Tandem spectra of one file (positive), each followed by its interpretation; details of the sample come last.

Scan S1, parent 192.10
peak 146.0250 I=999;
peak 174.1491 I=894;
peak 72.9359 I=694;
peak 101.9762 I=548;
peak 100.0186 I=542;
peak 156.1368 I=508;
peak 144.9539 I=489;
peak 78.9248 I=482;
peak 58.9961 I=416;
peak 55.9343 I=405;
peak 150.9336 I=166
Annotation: Reads as inorganic or metal-containing ion. This scan alone may not settle the call. Estimated probability 0.78. It comes off at 1.5 min.

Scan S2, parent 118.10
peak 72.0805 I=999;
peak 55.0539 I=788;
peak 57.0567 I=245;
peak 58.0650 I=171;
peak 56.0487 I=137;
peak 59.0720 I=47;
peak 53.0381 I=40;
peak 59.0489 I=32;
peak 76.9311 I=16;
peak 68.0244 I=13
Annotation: No confident match or formula. It comes off at 1.5 min.

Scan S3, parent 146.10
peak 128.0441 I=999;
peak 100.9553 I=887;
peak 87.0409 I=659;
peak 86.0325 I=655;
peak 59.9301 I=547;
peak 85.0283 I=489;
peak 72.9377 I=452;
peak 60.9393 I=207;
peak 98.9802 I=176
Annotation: Reads as inorganic or metal-containing ion. This scan alone may not settle the call. Estimated probability 0.78. It comes off at 1.5 min.

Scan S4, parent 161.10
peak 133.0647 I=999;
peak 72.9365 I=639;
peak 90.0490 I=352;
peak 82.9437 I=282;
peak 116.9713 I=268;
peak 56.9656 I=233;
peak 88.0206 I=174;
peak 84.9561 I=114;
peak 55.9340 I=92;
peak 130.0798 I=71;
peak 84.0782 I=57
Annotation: Reads as inorganic or metal-containing ion. This scan alone may not settle the call. Estimated probability 0.78. It comes off at 1.5 min.

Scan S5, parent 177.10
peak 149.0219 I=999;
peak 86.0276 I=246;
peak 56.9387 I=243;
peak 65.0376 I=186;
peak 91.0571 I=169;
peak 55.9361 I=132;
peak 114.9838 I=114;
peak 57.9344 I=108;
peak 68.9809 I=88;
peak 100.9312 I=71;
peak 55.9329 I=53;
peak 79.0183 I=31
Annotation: Reads as inorganic or metal-containing ion. This scan alone may not settle the call. Estimated probability 0.78. It comes off at 1.5 min.

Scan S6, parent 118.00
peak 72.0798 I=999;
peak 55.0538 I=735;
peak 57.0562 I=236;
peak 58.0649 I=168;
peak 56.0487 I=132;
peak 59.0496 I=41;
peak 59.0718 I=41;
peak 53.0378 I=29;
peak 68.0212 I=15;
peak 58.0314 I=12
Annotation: Reads as inorganic or metal-containing ion. This scan alone may not settle the call. Estimated probability 0.78. It comes off at 1.5 min.

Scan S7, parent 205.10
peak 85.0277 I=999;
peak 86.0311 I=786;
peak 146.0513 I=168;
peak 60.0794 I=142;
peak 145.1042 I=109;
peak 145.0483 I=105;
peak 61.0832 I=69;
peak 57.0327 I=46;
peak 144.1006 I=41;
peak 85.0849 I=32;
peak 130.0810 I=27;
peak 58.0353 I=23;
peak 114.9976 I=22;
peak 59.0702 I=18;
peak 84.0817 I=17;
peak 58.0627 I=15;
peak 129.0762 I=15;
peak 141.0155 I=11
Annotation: Reads as inorganic or metal-containing ion. This scan alone may not settle the call. Estimated probability 0.78. It comes off at 1.5 min.

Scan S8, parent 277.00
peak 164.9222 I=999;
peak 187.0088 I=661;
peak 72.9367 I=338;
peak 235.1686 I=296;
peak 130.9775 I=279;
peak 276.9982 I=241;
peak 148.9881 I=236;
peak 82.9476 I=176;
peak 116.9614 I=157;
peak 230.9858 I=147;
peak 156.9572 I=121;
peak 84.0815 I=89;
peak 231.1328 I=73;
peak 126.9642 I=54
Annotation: Reads as inorganic or metal-containing ion. This scan alone may not settle the call. Estimated probability 0.78. It comes off at 1.5 min.

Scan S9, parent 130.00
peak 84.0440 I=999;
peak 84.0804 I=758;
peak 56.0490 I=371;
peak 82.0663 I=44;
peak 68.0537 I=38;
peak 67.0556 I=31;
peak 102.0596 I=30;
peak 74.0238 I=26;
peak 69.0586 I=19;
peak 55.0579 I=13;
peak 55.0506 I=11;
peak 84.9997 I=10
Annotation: Reads as inorganic or metal-containing ion. This scan alone may not settle the call. Estimated probability 0.78. It comes off at 1.5 min.

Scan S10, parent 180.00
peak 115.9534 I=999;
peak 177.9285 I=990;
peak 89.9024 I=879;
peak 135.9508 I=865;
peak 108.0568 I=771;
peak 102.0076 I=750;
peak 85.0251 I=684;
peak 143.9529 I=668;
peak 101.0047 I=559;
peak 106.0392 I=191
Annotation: Reads as inorganic or metal-containing ion. This scan alone may not settle the call. Estimated probability 0.78. It comes off at 1.5 min.

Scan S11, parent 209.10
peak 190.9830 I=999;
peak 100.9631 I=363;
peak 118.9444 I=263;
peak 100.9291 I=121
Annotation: Reads as inorganic or metal-containing ion. This scan alone may not settle the call. Estimated probability 0.78. It comes off at 1.5 min.

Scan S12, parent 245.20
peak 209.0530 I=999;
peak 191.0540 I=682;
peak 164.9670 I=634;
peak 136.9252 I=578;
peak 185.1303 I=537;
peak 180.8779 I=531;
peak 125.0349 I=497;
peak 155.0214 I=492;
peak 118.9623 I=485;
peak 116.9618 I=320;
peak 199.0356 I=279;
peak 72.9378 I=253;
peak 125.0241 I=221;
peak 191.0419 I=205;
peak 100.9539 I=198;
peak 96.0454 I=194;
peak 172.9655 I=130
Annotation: Reads as inorganic or metal-containing ion. This scan alone may not settle the call. Estimated probability 0.78. It comes off at 1.5 min.

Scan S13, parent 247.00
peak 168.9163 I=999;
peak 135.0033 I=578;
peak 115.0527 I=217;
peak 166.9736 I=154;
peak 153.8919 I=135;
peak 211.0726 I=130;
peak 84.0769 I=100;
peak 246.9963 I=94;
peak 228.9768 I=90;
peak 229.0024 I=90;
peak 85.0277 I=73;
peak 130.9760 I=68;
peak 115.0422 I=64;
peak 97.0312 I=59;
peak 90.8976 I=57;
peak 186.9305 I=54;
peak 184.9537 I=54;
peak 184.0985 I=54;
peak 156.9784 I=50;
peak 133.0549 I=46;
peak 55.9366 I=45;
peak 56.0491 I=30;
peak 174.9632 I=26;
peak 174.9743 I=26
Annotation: Reads as inorganic or metal-containing ion. This scan alone may not settle the call. Estimated probability 0.78. It comes off at 1.6 min.

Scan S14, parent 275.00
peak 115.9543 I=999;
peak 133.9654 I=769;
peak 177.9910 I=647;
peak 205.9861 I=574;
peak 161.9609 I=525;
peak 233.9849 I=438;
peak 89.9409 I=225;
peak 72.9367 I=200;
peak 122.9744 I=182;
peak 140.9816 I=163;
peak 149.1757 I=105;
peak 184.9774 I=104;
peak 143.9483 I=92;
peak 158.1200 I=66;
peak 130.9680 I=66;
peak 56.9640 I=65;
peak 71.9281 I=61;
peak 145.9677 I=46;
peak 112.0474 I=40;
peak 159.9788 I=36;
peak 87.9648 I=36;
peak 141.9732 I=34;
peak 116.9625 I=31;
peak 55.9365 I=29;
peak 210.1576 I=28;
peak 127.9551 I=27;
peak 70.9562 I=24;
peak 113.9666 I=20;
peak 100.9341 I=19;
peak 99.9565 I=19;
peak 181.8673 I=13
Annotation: Reads as inorganic or metal-containing ion. Estimated probability 0.80. It comes off at 1.6 min.

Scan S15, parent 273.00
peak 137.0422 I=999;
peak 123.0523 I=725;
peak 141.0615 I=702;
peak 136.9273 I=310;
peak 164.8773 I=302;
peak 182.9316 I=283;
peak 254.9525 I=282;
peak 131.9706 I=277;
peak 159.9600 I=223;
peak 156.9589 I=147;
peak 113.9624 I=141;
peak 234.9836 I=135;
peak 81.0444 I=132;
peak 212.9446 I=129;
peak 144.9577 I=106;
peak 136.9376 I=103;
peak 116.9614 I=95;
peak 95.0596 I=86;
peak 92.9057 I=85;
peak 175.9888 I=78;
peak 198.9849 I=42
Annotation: Reads as inorganic or metal-containing ion. This scan alone may not settle the call. Estimated probability 0.78. It comes off at 1.6 min.

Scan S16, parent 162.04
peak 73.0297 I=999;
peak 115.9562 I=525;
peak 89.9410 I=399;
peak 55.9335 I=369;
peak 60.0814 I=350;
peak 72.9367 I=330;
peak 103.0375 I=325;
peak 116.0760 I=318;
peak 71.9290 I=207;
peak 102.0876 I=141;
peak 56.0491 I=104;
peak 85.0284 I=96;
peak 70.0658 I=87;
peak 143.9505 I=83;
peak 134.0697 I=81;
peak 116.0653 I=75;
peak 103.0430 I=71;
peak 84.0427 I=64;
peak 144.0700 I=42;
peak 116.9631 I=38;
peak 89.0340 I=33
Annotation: Fragments with one fitting formula: 85.0284 C4H5O2+, 56.0491 C3H6N+. It comes off at 1.6 min.

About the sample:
Organism: Mus musculus
Mass spectrometer: ABI Sciex 5600 TripleTOF
Preparation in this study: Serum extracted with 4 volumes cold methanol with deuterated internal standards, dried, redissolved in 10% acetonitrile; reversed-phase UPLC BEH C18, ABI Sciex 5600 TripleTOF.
This injection: genotype: Ahr knockout (Ahr-/-); material: serum; treatment: none (chow diet); chromatography: Reversed phase; ACQUITY UPLC BEH C18 (100 x 2.1mm,1.7um)
Study: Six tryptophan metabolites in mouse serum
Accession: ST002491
